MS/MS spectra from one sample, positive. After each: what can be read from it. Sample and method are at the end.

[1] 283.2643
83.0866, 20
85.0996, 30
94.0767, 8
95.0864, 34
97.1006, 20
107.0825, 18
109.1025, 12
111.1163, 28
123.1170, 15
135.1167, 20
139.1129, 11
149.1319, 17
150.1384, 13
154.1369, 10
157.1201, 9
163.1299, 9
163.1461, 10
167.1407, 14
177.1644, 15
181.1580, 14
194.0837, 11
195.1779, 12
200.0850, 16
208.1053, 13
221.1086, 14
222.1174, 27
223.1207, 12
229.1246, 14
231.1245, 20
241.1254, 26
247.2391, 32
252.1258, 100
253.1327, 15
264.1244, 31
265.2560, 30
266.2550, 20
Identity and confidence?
The ion is C18H35O2+. Some main peaks are unassigned, so the spectrum may be mixed. Elutes at 7.4 min.

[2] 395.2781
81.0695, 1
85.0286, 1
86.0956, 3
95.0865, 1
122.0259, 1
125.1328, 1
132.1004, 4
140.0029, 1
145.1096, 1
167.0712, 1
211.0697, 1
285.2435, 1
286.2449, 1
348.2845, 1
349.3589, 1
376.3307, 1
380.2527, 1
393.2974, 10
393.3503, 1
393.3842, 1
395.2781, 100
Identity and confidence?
Low-mass fragments fit 125.1328 C9H17+, 95.0865 C7H11+, 86.0956 C5H12N+. Commonly read as 86.0956 (leucine or isoleucine immonium), though other structures fit. No formula scored well. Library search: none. Elutes at 7.5 min.

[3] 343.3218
75.0434, 57 = C3H7O2+
76.0439, 4
81.0698, 20 = C6H9+
83.0850, 82 = C6H11+
85.1005, 21 = C6H13+
86.1055, 4
87.0248, 7
91.0404, 3
93.0543, 63 = C3H9O3+
95.0850, 12 = C7H11+
96.0904, 6
97.1012, 100 = C7H13+
98.1045, 7
107.0847, 5 = C8H11+
109.1003, 8 = C8H13+
111.0636, 4
111.1170, 64 = C8H15+
112.1170, 8
113.1312, 6 = C8H17+
123.1170, 16 = C9H15+
125.1323, 27 = C9H17+
135.1191, 5
137.1354, 5
139.1469, 10 = C10H19+
141.1647, 3
153.1678, 7
167.1814, 6
209.2239, 5
240.2679, 4
241.2706, 7
265.2537, 10 = C18H33O+ (loss of C3H10O2)
267.2708, 7 = C18H35O+ (loss of C3H8O2)
298.2615, 7
311.3022, 5
327.2506, 4
341.3083, 5
Best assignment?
Likely the lipid MG O-18:1 (C21H42O3, [M+H]+). Elutes at 7.5 min.

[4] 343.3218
75.0438, 56 = C3H7O2+
83.0852, 74 = C6H11+
84.0888, 9
85.0267, 3
85.1014, 26 = C6H13+
91.0400, 2
93.0545, 72 = C3H9O3+
95.0857, 8 = C7H11+
97.1011, 100 = C7H13+
98.1050, 8
99.1189, 7
109.1010, 7 = C8H13+
111.1165, 84 = C8H15+
112.1213, 4
113.1328, 6 = C8H17+
123.1173, 5 = C9H15+
124.1229, 2
125.1325, 37 = C9H17+
137.1339, 2
139.1474, 16 = C10H19+
153.1664, 6
155.1787, 2
163.0731, 3
167.1781, 5 = C12H23+
169.1907, 3
181.1947, 4 = C13H25+
195.2095, 3
240.2722, 5
248.0758, 2
249.2500, 3
251.2753, 7 = C18H35+ (loss of C3H8O3)
267.2669, 3
299.2576, 2
311.2854, 2
341.3037, 7
343.3192, 9 = C21H43O3+ precursor
Which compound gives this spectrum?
Likely the lipid MG O-18:1 (C21H42O3, [M+H]+). Elutes at 7.5 min.

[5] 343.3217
75.0437, 49 = C3H7O2+
76.0486, 3
81.0688, 5 = C6H9+
83.0851, 66 = C6H11+
85.0284, 3
85.1008, 29 = C6H13+
90.0573, 2
91.0389, 2
93.0543, 86 = C3H9O3+
94.0598, 4
95.0863, 5 = C7H11+
97.1010, 100 = C7H13+
98.1055, 5
99.1155, 3
109.1004, 6 = C8H13+
111.1163, 73 = C8H15+
112.1215, 8
113.1308, 4
123.1159, 6 = C9H15+
125.1323, 34 = C9H17+
139.1473, 13 = C10H19+
140.1518, 4
141.1638, 2
153.1640, 7 = C11H21+
167.1756, 4
181.1937, 4 = C13H25+
209.2338, 2
251.2729, 4 = C18H35+ (loss of C3H8O3)
267.2690, 4
281.2831, 2
299.2598, 4 = C18H35O3+ (loss of C3H8)
307.2967, 2
341.1658, 2
341.2654, 4
341.3058, 18
343.3220, 13 = C21H43O3+ precursor
Best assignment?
Likely the lipid MG O-18:1 (C21H42O3, [M+H]+). Elutes at 7.5 min.

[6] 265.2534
79.0551, 4 = C6H7+
81.0708, 12 = C6H9+
82.0710, 6
83.0829, 12
85.1013, 3 = C6H13+
93.0696, 18 = C7H9+
94.9287, 3
95.0840, 13 = C7H11+
96.0898, 4
97.1021, 12 = C7H13+
98.1031, 4
99.1164, 4 = C7H15+
109.1072, 8
120.0840, 5
121.0973, 7
122.1045, 3
123.1124, 15
135.1150, 21
136.1192, 6
139.1132, 4 = C9H15O+
149.1336, 7 = C11H17+
151.1375, 4
153.1274, 4 = C10H17O+
166.1665, 6
177.1612, 3
180.1743, 4
195.1600, 4
197.1018, 4
207.1456, 4
221.0759, 4
235.1255, 4
247.2062, 3
247.2432, 38 = C18H31+ (loss of H2O)
262.7624, 3
263.1304, 4
265.2530, 100 = C18H33O+ precursor
What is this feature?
C18H33O+; most likely C18H34O2 as [M+H-H2O]+. No structure assigned. Elutes at 7.6 min.

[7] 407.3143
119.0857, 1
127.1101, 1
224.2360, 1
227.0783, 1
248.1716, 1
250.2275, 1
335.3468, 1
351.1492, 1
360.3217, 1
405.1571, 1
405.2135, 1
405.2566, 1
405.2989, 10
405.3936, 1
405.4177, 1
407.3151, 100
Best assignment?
Ion formula probably C23H44NaO4+. Another ion of the same compound would help confirm this. Elutes at 7.6 min.

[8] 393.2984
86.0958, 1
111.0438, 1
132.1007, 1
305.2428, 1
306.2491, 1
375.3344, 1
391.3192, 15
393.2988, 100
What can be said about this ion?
Ion formula probably C22H42NaO4+. Another ion of the same compound would help confirm this. Elutes at 7.6 min.

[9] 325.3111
81.0693, 9 = C6H9+
83.0846, 25 = C6H11+
85.1020, 26 = C6H13+
95.0818, 13
97.0655, 13 = C6H9O+
97.1007, 40 = C7H13+
99.1154, 10 = C7H15+
101.0583, 10 = C5H9O2+
109.1004, 23 = C8H13+
111.1161, 25 = C8H15+
113.1313, 11 = C8H17+
115.0742, 16 = C6H11O2+
121.1008, 31 = C9H13+
123.1172, 21 = C9H15+
125.0956, 13 = C8H13O+
125.1322, 10 = C9H17+
129.0874, 12
135.1171, 29 = C10H15+
139.1131, 21 = C9H15O+
149.1322, 32 = C11H17+
153.1234, 15
157.1195, 10
163.1500, 36
167.1439, 9 = C11H19O+
171.1365, 14 = C10H19O2+
177.1658, 18
185.1519, 13 = C11H21O2+
209.1903, 15 = C14H25O+
213.1853, 11 = C13H25O2+
227.2038, 13
247.2413, 51 = C18H31+ (loss of C3H10O2)
248.2455, 22
265.2523, 100 = C18H33O+ (loss of C3H8O)
266.2565, 23
283.2640, 42 = C18H35O2+ (loss of C3H6)
325.3117, 74 = C21H41O2+ precursor
Best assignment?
C21H41O2+; most likely C21H40O2 as [M+H]+. No structure assigned. Elutes at 7.7 min.

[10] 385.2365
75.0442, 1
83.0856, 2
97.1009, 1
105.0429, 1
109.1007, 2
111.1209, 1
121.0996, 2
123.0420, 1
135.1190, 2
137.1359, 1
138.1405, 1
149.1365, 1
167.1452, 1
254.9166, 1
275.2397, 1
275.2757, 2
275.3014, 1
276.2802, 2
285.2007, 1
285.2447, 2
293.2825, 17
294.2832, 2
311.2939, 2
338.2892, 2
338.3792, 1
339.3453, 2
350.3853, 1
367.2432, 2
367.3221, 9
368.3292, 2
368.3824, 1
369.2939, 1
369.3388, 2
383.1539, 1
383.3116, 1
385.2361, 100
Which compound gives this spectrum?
Low-mass fragments fit 97.1009 C7H13+, 83.0856 C6H11+, 75.0442 C3H7O2+. No formula scored well. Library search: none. Elutes at 7.7 min.

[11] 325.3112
81.0693, 11 = C6H9+
83.0845, 16 = C6H11+
85.1012, 17 = C6H13+
95.0860, 10 = C7H11+
97.0648, 11 = C6H9O+
97.1009, 15 = C7H13+
107.0855, 7 = C8H11+
109.1019, 11 = C8H13+
111.1158, 18 = C8H15+
115.0754, 9 = C6H11O2+
121.1000, 17 = C9H13+
125.0958, 15 = C8H13O+
129.0903, 9 = C7H13O2+
135.1170, 23 = C10H15+
139.1111, 13 = C9H15O+
143.1055, 9 = C8H15O2+
149.1319, 17 = C11H17+
153.1270, 23 = C10H17O+
157.1219, 11 = C9H17O2+
163.1480, 18 = C12H19+
167.1431, 15 = C11H19O+
171.1384, 15 = C10H19O2+
177.1645, 12 = C13H21+
181.1584, 10 = C12H21O+
185.1525, 10 = C11H21O2+
191.1818, 10
195.1736, 12 = C13H23O+
199.1698, 10 = C12H23O2+
213.1850, 8 = C13H25O2+
227.2006, 9 = C14H27O2+ (loss of C7H14)
247.2426, 59 = C18H31+ (loss of C3H10O2)
248.2446, 16
265.2537, 100 = C18H33O+ (loss of C3H8O)
266.2551, 23
283.2629, 41 = C18H35O2+ (loss of C3H6)
325.3114, 78 = C21H41O2+ precursor
What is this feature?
C21H41O2+; most likely C21H40O2 as [M+H]+. No structure assigned. Class: Fatty Acyls. Elutes at 7.7 min.

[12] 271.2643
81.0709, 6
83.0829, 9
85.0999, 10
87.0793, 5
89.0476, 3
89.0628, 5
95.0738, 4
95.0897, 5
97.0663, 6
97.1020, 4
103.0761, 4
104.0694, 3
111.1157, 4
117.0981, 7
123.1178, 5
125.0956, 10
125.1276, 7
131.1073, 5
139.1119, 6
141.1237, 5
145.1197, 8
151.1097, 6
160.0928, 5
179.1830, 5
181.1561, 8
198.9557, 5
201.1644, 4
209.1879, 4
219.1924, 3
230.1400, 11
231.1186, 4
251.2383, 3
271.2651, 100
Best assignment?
The ion is C17H35O2+. Elutes at 7.8 min.

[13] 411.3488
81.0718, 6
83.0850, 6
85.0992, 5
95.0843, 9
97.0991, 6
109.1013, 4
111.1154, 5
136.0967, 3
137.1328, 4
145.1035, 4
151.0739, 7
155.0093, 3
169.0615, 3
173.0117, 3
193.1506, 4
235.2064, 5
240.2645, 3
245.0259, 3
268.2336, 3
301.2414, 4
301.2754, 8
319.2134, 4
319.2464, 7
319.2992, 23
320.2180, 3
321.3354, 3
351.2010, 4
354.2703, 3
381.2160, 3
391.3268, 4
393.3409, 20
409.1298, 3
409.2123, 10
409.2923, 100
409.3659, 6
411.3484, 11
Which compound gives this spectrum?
Ion formula probably C25H47O4+. Some main peaks are unassigned, so the spectrum may be mixed. Elutes at 7.8 min.

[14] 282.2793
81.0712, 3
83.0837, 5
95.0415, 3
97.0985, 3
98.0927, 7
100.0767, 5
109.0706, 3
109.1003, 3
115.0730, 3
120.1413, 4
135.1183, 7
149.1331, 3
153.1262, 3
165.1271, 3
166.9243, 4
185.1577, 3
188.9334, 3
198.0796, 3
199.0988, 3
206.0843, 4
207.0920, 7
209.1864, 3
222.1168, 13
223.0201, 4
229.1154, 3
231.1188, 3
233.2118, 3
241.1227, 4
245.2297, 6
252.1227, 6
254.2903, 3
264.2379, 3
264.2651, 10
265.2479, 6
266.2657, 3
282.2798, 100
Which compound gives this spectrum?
Ion formula probably C18H36NO+. Elutes at 7.8 min.

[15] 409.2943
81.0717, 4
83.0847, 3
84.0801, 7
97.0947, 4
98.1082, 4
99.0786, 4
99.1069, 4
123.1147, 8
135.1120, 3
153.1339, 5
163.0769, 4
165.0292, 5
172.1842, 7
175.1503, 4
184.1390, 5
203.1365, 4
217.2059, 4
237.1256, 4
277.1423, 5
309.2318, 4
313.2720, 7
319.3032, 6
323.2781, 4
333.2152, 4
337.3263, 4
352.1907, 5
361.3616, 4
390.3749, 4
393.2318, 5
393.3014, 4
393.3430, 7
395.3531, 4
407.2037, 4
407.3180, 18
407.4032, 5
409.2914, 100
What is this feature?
Low-mass fragments fit 84.0801 C5H10N+, 83.0847 C6H11+, 81.0717 C6H9+. Commonly read as 84.0801 (lysine or pipecolate immonium), though other structures fit. No formula scored well. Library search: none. Elutes at 7.8 min.

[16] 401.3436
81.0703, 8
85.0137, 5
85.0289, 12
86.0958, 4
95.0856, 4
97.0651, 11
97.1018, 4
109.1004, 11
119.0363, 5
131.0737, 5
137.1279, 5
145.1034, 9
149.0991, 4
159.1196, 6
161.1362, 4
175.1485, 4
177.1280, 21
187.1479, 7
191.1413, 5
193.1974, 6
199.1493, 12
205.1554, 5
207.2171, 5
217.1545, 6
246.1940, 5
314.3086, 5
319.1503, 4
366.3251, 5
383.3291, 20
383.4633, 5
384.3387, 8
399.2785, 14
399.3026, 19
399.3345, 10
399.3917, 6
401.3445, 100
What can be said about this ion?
Neutral losses: H2O to 383.3291. Low-mass fragments fit 97.1018 C7H13+, 86.0958 C5H12N+, 85.0289 C4H5O2+, 81.0703 C6H9+. Commonly read as 86.0958 (leucine or isoleucine immonium), though other structures fit. No formula scored well. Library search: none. Elutes at 7.8 min.

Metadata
Organism: Homo sapiens
MS platform: impact
Material: feces
Clinical group: healthy
Method: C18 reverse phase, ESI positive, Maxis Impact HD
Time: day 2
Extract: ethanol-water (9:1)
Title: Malawi Legume Study
Keywords: Stool, metabolomics
